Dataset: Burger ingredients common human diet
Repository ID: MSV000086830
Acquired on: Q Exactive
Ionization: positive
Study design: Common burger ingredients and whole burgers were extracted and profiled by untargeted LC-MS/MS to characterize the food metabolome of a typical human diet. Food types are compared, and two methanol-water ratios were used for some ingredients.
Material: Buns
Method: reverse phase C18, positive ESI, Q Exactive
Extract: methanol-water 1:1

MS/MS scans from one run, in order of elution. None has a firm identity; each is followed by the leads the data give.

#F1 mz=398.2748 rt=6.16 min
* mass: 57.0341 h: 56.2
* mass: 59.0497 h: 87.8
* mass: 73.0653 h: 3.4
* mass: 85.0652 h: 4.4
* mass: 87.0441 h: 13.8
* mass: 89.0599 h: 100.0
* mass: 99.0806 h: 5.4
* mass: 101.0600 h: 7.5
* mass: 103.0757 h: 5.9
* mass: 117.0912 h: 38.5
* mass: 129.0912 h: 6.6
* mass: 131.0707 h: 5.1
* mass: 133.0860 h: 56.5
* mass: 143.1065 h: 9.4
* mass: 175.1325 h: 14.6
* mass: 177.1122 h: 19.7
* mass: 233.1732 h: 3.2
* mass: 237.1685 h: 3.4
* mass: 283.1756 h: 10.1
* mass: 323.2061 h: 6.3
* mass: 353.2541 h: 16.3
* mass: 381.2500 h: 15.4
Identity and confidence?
Mass differences fit CH3NO to 353.2541. Candidate ion formulas, none certain: C18H40NO8+ 0.87. Top candidate: [M+NH4]+ of C18H36O8. Under C18H40NO8+: main product ions: 381.2500 C18H37O8+, 353.2541 C17H37O7+, 323.2061 C15H31O7+, 283.1756 C12H27O7+, 177.1122 C8H17O4+, 175.1325 C9H19O3+, 143.1065 C8H15O2+, 133.0860 C6H13O3+, 131.0707 C6H11O3+, 129.0912 C7H13O2+, 117.0912 C6H13O2+, 103.0757 C5H11O2+, 101.0600 C5H9O2+, 99.0806 C6H11O+, 89.0599 C4H9O2+, 87.0441 C4H7O2+, 85.0652 C5H9O+, 59.0497 C3H7O+, 57.0341 C3H5O+. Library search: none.

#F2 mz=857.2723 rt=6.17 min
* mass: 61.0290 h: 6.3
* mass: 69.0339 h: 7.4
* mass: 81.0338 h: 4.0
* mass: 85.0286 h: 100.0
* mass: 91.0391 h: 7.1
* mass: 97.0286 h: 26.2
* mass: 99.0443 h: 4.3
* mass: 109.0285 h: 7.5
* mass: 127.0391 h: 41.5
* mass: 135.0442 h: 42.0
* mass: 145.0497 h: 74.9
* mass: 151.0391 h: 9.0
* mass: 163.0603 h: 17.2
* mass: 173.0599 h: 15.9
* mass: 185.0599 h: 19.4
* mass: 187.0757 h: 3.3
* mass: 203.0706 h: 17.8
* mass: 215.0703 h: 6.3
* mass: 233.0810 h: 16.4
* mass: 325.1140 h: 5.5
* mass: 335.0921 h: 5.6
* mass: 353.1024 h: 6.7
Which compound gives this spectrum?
Tentatively OCC1OC(OCC2OC(Oc3cc4c(cc3C3OCC5C(c6ccc7c(c6)OCO7)OCC35)OCO4)C(OC3OC(CO)C(O)C(O)C3O)C(O)C2O)C(O)C(O)C1O or a related isomer (C38H48O22, [M+H]+).
Possible structures for C38H48O22 [M+H]+ (probability): OCC1OC(OCC2OC(Oc3cc4c(cc3C3OCC5C(c6ccc7c(c6)OCO7)OCC35)OCO4)C(OC3OC(CO)C(O)C(O)C3O)C(O)C2O)C(O)C(O)C1O (0.28); OCC1OC(OCC2OC(Oc3cc4c(cc3C3OCC5C(c6ccc7c(c6)OCO7)OCC35)OCO4)C(O)C(OC3OC(CO)C(O)C(O)C3O)C2O)C(O)C(O)C1O (0.12); OCC1OC(OCC2OC(OCC3OC(Oc4cc5c(cc4C4OCC6C(c7ccc8c(c7)OCO8)OCC46)OCO5)C(O)C(O)C3O)C(O)C(O)C2O)C(O)C(O)C1O (0.07); other (0.53)
Peak assignments: 61.0290 = C2H5O2+; 69.0339 = C4H5O+; 81.0338 = C5H5O+; 85.0286 = C4H5O2+; 91.0391 = C3H7O3+; 97.0286 = C5H5O2+; 99.0443 = C5H7O2+; 109.0285 = C6H5O2+; 127.0391 = C6H7O3+; 135.0442 = C8H7O2+; 145.0497 = C6H9O4+; 151.0391 = C8H7O3+; 163.0603 = C6H11O5+; 173.0599 = C11H9O2+; 185.0599 = C12H9O2+; 203.0706 = C12H11O3+; 215.0703 = C13H11O3+; 233.0810 = C13H13O4+; 325.1140 = C12H21O10+; 335.0921 = C20H15O5+; 353.1024 = C20H17O6+

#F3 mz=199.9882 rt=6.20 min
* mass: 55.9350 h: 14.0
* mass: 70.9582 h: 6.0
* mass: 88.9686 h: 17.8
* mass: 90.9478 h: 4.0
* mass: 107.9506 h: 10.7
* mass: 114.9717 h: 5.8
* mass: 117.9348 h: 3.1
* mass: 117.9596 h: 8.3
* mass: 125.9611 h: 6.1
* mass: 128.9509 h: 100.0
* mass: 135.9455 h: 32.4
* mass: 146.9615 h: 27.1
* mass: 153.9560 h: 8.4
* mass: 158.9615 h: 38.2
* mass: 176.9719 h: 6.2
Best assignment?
Reads as inorganic or metal-containing ion.

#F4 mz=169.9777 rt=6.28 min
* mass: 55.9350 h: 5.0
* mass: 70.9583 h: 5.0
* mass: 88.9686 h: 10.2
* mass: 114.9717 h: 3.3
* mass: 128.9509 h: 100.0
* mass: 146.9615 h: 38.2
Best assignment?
Reads as inorganic or metal-containing ion.

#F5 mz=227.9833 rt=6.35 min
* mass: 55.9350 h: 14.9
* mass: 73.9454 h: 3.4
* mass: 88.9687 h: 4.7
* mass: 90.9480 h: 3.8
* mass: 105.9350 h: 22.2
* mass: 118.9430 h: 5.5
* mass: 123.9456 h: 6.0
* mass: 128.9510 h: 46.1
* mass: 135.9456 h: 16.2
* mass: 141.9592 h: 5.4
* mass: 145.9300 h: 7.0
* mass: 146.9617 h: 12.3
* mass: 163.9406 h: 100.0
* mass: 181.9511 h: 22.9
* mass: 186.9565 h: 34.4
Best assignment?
Reads as inorganic or metal-containing ion.

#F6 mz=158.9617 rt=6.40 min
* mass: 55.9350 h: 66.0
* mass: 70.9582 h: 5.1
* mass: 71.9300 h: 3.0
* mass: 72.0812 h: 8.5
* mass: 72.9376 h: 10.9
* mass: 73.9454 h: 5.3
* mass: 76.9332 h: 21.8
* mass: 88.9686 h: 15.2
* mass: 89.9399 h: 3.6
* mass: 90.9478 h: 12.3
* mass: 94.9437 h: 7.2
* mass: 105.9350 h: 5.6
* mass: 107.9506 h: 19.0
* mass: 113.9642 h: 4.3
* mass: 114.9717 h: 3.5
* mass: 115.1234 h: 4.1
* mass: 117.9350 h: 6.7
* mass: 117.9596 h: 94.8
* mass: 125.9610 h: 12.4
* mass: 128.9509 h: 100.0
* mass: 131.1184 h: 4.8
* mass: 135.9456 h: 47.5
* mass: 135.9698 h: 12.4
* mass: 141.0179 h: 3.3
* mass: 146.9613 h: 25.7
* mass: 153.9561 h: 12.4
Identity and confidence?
Reads as inorganic or metal-containing ion.

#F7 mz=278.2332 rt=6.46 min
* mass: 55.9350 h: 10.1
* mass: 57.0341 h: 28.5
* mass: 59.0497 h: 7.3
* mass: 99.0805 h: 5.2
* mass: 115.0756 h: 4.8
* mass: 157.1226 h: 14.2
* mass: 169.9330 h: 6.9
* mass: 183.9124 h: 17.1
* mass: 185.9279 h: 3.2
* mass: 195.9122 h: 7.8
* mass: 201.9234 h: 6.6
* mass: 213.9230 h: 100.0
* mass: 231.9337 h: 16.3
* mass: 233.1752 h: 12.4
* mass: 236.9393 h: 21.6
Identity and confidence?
Mass differences fit C2H7N to 233.1752. By mass alone: 59.0497 C3H7O+, 57.0341 C3H5O+. No confident formula. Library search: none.

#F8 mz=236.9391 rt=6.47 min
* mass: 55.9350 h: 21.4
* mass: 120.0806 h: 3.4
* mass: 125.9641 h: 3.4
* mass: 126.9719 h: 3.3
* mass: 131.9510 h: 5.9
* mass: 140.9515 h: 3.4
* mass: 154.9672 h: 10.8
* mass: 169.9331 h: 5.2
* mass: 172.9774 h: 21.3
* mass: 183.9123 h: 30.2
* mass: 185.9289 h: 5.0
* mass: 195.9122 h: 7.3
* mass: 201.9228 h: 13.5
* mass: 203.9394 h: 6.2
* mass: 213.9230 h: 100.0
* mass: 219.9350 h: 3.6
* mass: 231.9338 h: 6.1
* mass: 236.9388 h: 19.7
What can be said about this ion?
Reads as inorganic or metal-containing ion.

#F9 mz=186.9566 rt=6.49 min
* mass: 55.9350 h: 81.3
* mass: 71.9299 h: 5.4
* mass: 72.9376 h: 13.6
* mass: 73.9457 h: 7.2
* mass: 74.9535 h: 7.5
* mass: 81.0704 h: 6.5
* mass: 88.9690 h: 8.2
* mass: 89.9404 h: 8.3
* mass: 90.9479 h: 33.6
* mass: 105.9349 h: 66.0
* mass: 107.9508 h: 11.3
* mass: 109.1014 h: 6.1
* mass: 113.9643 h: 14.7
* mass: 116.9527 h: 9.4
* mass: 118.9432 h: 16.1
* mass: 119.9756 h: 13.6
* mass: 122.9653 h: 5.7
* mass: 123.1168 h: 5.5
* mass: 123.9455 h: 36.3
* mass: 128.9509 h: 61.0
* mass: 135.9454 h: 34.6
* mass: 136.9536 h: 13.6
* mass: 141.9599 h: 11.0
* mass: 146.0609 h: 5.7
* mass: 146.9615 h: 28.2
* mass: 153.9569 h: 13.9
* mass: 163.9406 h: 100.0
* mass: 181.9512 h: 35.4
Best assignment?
Reads as inorganic or metal-containing ion.

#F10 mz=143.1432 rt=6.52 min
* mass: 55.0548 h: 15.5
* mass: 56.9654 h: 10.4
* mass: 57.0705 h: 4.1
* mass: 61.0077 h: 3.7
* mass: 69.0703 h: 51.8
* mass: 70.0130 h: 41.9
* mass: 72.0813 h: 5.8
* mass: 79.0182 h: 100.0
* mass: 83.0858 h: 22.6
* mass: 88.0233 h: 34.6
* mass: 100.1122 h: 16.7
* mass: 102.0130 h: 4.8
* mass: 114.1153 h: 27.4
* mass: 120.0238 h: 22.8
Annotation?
Ion C9H19O+, likely [M+H]+ of C9H18O; structure open. Much of the strong signal is not assigned to this ion.

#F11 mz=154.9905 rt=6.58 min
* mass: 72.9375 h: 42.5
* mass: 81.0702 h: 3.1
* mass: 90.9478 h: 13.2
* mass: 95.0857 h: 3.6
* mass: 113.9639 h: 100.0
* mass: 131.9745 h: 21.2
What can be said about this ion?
Reads as inorganic or metal-containing ion.

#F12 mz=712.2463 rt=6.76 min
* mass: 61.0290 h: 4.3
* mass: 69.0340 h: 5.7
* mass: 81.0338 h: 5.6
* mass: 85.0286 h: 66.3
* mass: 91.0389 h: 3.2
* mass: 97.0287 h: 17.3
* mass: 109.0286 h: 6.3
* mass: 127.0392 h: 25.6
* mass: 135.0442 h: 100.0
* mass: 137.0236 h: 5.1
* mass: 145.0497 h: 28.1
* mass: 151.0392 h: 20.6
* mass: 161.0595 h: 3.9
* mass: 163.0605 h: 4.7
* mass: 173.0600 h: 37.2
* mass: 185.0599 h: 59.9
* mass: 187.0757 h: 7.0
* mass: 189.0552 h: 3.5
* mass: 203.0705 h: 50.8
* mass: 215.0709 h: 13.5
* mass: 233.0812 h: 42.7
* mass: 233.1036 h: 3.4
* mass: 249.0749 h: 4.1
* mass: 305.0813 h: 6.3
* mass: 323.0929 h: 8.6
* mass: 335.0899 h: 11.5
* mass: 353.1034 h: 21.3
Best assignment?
Tentatively OCC1OC(OC2C(O)C(CO)OC(Oc3cc4c(cc3C3OCC5C(c6ccc7c(c6)OCO7)OCC35)OCO4)C2O)C(O)C(O)C1O or a related isomer (C32H38O17, [M+NH4]+).
Possible structures for C32H38O17 [M+NH4]+ (probability): Sesaminol glucosyl-(1->2)-glucoside, OCC1OC(OC2C(Oc3cc4c(cc3C3OCC5C(c6ccc7c(c6)OCO7)OCC35)OCO4)OC(CO)C(O)C2O)C(O)C(O)C1O (0.15); OCC1OC(OC2C(CO)OC(Oc3cc4c(cc3C3OCC5C(c6ccc7c(c6)OCO7)OCC35)OCO4)C(O)C2O)C(O)C(O)C1O (0.14); OCC1OC(OC2C(O)C(CO)OC(Oc3cc4c(cc3C3OCC5C(c6ccc7c(c6)OCO7)OCC35)OCO4)C2O)C(O)C(O)C1O (0.11); Neocuscutoside C, OCC1OC(OCC2OC(Oc3cc4c(cc3C3OCC5C(c6ccc7c(c6)OCO7)OCC35)OCO4)C(O)C(O)C2O)C(O)C(O)C1O (0.05); other (0.55)
Peak assignments: 61.0290 = C2H5O2+; 69.0340 = C4H5O+; 81.0338 = C5H5O+; 85.0286 = C4H5O2+; 97.0287 = C5H5O2+; 109.0286 = C6H5O2+; 127.0392 = C6H7O3+; 135.0442 = C8H7O2+; 137.0236 = C7H5O3+; 145.0497 = C6H9O4+; 151.0392 = C8H7O3+; 163.0605 = C6H11O5+; 173.0600 = C11H9O2+; 185.0599 = C12H9O2+; 187.0757 = C12H11O2+; 203.0705 = C12H11O3+; 215.0709 = C13H11O3+; 233.0812 = C13H13O4+; 305.0813 = C19H13O4+; 323.0929 = C19H15O5+; 353.1034 = C20H17O6+

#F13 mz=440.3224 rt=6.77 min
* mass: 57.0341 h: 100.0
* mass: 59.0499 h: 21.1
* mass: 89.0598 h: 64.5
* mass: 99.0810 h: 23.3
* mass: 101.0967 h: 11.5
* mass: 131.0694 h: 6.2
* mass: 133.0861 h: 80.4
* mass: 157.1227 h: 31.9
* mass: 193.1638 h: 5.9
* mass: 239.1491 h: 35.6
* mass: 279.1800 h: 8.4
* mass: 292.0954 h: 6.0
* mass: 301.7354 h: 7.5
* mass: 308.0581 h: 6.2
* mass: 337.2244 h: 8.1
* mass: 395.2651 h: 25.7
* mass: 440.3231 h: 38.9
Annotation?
Tentative composition C21H46NO8+. This spectrum alone may not be enough to confirm it.
Peak assignments: 57.0341 = C3H5O+; 59.0499 = C3H7O+; 89.0598 = C4H9O2+; 99.0810 = C6H11O+; 101.0967 = C6H13O+; 133.0861 = C6H13O3+; 157.1227 = C9H17O2+; 239.1491 = C10H23O6+; 279.1800 = C13H27O6+; 395.2651 = C19H39O8+ (loss of C2H7N); 440.3231 = C21H46NO8+ precursor

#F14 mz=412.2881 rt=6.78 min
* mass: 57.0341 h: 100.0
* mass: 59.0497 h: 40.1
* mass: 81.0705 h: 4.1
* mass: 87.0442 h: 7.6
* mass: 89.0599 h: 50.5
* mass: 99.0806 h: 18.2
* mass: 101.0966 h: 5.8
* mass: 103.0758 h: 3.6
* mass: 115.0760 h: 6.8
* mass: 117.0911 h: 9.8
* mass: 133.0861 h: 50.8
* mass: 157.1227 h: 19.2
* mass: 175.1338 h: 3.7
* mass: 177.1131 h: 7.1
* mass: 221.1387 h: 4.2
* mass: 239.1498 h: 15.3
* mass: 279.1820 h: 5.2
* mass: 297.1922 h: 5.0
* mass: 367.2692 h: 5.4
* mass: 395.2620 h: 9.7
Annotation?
By mass alone: 157.1227 C9H17O2+, 133.0861 C6H13O3+, 117.0911 C6H13O2+, 115.0760 C6H11O2+, 101.0966 C6H13O+, 99.0806 C6H11O+, 89.0599 C4H9O2+, 87.0442 C4H7O2+, 59.0497 C3H7O+, 57.0341 C3H5O+. No confident formula. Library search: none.

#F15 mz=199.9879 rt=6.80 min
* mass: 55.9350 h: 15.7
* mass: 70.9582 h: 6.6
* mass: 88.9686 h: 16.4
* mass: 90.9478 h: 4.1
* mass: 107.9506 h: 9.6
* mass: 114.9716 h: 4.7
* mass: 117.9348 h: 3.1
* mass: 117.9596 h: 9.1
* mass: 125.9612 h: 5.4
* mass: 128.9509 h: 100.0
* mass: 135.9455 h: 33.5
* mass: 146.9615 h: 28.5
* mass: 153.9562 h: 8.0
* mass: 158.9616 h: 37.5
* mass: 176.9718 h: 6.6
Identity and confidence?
Reads as inorganic or metal-containing ion.
